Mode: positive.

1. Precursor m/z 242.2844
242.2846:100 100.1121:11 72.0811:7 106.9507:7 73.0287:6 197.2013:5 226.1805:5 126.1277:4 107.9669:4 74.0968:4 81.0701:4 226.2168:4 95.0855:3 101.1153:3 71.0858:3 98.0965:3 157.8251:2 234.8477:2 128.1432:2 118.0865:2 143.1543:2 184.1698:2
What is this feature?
Composition C16H36N+; not identified further. Retention 8.1 min.

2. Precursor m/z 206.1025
73.0287:100[C3H5O2+] 160.0968:61[C7H14NO3+ loss of CH2O2] 206.1030:39[C8H16NO5+ (precursor)] 165.1135:34 88.0757:16[C4H10NO+] 148.0868:13 91.8895:10 134.0812:8[C5H12NO3+ loss of C3H4O2] 116.0531:7 59.0609:7 190.0974:6 107.0603:6 74.0320:6 81.0336:6[C5H5O+] 124.0869:5 113.0045:5 112.9343:5 116.0705:5[C5H10NO2+ loss of C3H6O3] 106.9639:5 64.9738:4
Best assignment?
C8H16NO5+; most likely C8H15NO5 as [M+H]+. No structure assigned. Retention 8.2 min.

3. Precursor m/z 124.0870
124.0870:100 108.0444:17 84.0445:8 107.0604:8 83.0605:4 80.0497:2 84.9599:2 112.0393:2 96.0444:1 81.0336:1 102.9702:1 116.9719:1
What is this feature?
C6H10N3+; most likely C6H9N3 as [M+H]+. No structure assigned. Retention 8.2 min.

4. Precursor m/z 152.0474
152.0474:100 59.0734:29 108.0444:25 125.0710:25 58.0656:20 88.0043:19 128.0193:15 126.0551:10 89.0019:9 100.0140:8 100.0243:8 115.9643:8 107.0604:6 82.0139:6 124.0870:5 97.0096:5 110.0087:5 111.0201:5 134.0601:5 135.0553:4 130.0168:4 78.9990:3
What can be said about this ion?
By mass alone: 108.0444 C6H6NO+, 58.0656 C3H8N+. Retention 8.2 min.

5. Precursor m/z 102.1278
102.1278:100[C6H16N+ (precursor)] 74.0967:13[C4H12N+ loss of C2H4] 59.0609:11 58.0656:4[C3H8N+ loss of C3H8] 72.0810:2[C4H10N+ loss of C2H6] 60.0449:1 60.0561:1 74.0603:1 75.1000:1 84.0809:1 60.0642:1
Annotation?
Tentatively Triethylamine, CCN(CC)CC (C6H15N, [M+H]+). Class: Organonitrogen compounds. Retention 8.2 min.
Structure candidates for C6H15N [M+H]+, most likely first: Triethylamine, CCN(CC)CC: 58% | N,N-dimethylbutylamine, CCCCN(C)C: 4% | hexylamine, CCCCCCN: 3% | none of these: 35%

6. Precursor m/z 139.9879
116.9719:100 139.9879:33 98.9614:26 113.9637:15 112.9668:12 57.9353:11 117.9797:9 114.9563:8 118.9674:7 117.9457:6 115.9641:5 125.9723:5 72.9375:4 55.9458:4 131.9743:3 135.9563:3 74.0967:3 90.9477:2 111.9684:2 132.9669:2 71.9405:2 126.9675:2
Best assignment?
Reads as inorganic or metal-containing ion. Retention 8.2 min.

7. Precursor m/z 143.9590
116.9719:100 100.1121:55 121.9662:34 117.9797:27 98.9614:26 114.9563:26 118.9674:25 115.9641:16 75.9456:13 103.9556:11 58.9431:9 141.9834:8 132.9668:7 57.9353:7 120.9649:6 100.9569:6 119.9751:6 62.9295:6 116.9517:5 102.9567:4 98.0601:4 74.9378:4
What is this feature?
Reads as inorganic or metal-containing ion. Retention 8.2 min.

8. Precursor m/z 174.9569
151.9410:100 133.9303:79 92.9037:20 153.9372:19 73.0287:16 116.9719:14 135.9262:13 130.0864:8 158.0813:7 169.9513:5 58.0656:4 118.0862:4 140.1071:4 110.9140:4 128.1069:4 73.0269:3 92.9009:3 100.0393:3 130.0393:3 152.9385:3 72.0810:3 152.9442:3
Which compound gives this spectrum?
Reads as inorganic or metal-containing ion. Retention 8.3 min.

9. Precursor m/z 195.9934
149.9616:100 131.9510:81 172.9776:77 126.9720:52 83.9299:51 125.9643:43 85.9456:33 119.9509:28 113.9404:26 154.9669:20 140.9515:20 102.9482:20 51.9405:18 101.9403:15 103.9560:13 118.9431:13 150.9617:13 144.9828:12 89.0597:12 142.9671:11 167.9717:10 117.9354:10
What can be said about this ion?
Reads as inorganic or metal-containing ion. Retention 8.3 min.

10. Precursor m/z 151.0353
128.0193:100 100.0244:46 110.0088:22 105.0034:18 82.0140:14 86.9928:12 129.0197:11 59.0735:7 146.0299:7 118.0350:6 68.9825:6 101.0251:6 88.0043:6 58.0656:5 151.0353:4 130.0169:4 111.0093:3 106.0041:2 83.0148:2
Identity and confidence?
Probably not a sample metabolite as such: magnesium adduct ion, MgC5H7N2O2+. Retention 8.3 min.

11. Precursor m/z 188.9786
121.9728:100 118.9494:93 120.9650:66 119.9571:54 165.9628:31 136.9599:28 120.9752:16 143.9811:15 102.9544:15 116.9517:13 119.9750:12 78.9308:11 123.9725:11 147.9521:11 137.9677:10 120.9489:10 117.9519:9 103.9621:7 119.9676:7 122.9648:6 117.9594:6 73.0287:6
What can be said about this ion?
Reads as inorganic or metal-containing ion. Retention 8.3 min.

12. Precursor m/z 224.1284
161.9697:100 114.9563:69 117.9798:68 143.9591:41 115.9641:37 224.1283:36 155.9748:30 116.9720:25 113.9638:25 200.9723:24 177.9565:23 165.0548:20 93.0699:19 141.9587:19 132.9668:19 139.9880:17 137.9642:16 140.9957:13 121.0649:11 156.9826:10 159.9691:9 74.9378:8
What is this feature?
Best ion formula, uncertain: C12H18NO3+. This scan alone may not settle the call. Some main peaks are unassigned, so the spectrum may be mixed. Retention 8.3 min.

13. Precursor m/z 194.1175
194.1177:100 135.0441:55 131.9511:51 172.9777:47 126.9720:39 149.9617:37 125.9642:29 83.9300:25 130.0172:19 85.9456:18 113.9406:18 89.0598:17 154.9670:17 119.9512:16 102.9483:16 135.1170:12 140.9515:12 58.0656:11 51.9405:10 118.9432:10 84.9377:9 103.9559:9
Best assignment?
Composition C11H16NO2+; not identified further. This scan alone may not settle the call. Some main peaks are unassigned, so the spectrum may be mixed. Retention 8.3 min.

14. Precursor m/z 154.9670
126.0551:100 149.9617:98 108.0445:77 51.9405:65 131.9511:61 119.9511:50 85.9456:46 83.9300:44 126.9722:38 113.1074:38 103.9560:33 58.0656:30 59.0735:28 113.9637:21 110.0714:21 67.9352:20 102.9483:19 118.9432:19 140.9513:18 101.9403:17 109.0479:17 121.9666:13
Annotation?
Reads as inorganic or metal-containing ion. Retention 8.3 min.

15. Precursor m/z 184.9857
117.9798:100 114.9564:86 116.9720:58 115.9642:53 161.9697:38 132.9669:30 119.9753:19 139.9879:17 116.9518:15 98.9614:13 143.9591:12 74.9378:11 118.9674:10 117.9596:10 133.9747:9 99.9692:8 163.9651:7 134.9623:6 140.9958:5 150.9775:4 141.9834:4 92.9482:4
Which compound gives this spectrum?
Reads as inorganic or metal-containing ion. Retention 8.3 min.

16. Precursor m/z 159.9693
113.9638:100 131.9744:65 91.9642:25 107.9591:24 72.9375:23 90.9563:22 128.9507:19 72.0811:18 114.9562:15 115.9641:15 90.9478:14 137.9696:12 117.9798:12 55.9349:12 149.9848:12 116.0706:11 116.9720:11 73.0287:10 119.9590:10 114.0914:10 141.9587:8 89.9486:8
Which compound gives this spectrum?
Reads as inorganic or metal-containing ion. Retention 8.3 min.

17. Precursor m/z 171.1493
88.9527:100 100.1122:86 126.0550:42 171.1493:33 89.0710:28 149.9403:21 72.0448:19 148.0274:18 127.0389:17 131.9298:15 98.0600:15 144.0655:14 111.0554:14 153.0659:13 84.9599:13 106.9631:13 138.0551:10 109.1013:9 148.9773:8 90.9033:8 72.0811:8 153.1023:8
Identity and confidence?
Best ion formula, uncertain: C9H19N2O+. Some main peaks are unassigned, so the spectrum may be mixed. Retention 8.3 min.

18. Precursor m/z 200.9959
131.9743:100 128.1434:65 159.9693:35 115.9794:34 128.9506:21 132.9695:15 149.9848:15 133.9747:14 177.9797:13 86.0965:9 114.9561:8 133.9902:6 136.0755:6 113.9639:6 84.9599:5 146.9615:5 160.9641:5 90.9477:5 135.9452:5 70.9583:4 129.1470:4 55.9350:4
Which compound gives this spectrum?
Reads as inorganic or metal-containing ion. Retention 8.3 min.

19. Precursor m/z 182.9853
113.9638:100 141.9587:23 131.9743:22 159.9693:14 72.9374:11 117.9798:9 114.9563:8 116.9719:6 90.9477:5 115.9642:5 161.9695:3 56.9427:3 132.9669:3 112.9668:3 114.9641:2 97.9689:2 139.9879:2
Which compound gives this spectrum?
Reads as inorganic or metal-containing ion. Retention 8.3 min.

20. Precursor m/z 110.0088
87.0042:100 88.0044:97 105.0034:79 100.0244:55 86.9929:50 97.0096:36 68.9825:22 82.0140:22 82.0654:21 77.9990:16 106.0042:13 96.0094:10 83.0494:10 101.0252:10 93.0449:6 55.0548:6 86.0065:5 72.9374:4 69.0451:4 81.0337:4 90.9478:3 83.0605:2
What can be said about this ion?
Probably not a sample metabolite as such: magnesium adduct ion, MgC3H4NO2+. This scan alone may not settle the call. Retention 8.3 min.

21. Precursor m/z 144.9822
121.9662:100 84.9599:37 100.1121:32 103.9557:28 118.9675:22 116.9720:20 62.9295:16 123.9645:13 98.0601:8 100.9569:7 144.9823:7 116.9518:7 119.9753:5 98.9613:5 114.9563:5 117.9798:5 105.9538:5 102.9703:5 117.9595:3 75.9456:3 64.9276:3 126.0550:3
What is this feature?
Reads as inorganic or metal-containing ion. This scan alone may not settle the call. Retention 8.3 min.

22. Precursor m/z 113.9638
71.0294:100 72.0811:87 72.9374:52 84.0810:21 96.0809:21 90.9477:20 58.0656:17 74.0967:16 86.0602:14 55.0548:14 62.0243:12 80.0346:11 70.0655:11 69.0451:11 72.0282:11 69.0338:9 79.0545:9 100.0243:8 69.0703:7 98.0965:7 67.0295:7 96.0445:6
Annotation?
Probably not a sample metabolite as such: iron adduct ion, FeC2H4NO+. This scan alone may not settle the call. Retention 8.3 min.

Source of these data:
Sample origin: Homo sapiens
Acquired on: Q Exactive
Material: human milk
Accession: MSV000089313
